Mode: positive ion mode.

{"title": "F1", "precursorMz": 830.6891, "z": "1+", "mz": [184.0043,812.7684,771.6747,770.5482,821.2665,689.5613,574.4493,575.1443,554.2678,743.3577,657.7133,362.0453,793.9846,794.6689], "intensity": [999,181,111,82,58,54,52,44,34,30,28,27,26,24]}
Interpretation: Tentative composition C51H92NO7+. A better scan would help confirm this. Eluted at 87.9 min.

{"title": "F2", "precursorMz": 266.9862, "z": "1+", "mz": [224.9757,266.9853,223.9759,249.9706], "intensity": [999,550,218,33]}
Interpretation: Reads as inorganic or metal-containing ion. Confidence 0.80. Eluted at 88.1 min.

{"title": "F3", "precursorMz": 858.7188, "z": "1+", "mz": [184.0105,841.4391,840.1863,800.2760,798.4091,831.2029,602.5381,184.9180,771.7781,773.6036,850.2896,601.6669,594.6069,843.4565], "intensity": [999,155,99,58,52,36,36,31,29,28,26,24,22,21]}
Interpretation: Tentative composition C50H99NO7P+. What was isolated is the M+2 isotope of that ion. Eluted at 88.1 min.

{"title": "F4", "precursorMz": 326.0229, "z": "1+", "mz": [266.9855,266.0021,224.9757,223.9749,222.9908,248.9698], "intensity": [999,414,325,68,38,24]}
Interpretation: Reads as inorganic or metal-containing ion. Confidence 0.80. Eluted at 88.2 min.

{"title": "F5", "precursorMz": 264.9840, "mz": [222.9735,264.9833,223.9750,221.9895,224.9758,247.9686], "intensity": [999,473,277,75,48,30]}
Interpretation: Reads as inorganic or metal-containing ion. Confidence 0.80. Eluted at 88.3 min.

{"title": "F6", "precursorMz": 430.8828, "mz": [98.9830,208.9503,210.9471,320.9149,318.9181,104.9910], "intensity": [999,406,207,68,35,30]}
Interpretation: Reads as inorganic or metal-containing ion. Confidence 0.80. Eluted at 88.3 min.

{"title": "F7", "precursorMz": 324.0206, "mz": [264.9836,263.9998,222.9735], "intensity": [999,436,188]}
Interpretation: Reads as inorganic or metal-containing ion. A better scan would help confirm this. Confidence 0.78. Eluted at 88.5 min.

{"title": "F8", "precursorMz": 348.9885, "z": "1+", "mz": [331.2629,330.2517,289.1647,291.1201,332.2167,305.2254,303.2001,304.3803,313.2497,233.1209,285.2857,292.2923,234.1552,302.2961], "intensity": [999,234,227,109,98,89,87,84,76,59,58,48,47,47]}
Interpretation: Reads as inorganic or metal-containing ion. A better scan would help confirm this. Confidence 0.78. Eluted at 88.5 min.

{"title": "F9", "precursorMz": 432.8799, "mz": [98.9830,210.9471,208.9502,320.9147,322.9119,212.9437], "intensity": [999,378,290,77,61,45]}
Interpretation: Reads as inorganic or metal-containing ion. Confidence 0.80. Eluted at 88.6 min.

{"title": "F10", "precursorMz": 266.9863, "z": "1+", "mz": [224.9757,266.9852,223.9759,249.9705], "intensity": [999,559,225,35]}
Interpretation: Reads as inorganic or metal-containing ion. Confidence 0.80. Eluted at 89.1 min.

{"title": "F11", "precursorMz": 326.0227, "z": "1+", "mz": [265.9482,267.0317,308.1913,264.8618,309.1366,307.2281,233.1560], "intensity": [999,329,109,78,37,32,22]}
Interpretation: Reads as inorganic or metal-containing ion. A better scan would help confirm this. Confidence 0.78. Eluted at 89.3 min.

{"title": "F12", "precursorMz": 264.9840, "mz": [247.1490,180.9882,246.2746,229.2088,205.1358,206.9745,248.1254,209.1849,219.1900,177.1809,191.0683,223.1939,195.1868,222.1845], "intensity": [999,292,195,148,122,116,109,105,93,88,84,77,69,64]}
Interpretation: Reads as inorganic or metal-containing ion. A better scan would help confirm this. Confidence 0.78. Eluted at 89.3 min.

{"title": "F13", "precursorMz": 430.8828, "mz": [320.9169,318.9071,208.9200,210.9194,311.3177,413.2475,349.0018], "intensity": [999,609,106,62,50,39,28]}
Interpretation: Reads as inorganic or metal-containing ion. Confidence 0.80. Eluted at 89.4 min.

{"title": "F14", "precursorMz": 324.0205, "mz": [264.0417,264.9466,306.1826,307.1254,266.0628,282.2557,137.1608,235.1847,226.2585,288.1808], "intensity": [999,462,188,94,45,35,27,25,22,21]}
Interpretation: Reads as inorganic or metal-containing ion. A better scan would help confirm this. Confidence 0.77. Eluted at 89.5 min.

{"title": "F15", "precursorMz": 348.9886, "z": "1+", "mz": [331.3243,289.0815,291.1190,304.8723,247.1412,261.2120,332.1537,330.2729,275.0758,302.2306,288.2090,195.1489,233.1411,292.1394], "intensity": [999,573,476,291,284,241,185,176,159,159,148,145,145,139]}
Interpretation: Reads as inorganic or metal-containing ion. A better scan would help confirm this. Confidence 0.78. Eluted at 89.6 min.

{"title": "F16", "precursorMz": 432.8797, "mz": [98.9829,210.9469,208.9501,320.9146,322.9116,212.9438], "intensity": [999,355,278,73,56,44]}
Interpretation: Reads as inorganic or metal-containing ion. Confidence 0.80. Eluted at 89.6 min.

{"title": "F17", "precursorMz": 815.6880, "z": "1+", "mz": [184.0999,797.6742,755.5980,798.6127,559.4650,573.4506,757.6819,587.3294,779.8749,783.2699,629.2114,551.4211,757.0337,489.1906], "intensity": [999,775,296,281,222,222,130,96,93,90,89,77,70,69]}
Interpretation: Tentative composition C50H91N2O6+. Confidence 0.77. Eluted at 89.7 min.
Fragment ions: 184.0999 C12H12N2+•; 559.4650 C31H63N2O6+; 573.4506 C36H61O5+; 757.6819 C48H89N2O4+ loss of C2H2O2; 797.6742 C50H89N2O5+ loss of H2O
Chance of each structure for C50H90N2O6 [M+H]+: CCCCCCCCCCCCCCCCCCCC(=O)NCCCCC(NC(=O)CCC(C)C1CCC2C3C(O)CC4CC(O)CCC4(C)C3CCC12C)C(=O)O 0.13; none of these 0.87

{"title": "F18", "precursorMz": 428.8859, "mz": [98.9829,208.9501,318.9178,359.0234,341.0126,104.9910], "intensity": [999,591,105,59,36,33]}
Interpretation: Reads as inorganic or metal-containing ion. Confidence 0.80. Eluted at 89.8 min.

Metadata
Species: Homo sapiens
Instrument: LTQ Orbitrap Velos
Extract: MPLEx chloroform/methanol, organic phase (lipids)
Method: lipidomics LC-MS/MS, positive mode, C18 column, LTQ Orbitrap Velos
Material: cultured lung cells, lipid extract
Treatment: pandemic H1N1 influenza virus (Cal04)
Time: 48 h
Strain: Calu-3
Title: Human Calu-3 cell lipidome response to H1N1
Keywords: omics, lipidomics, H7N9
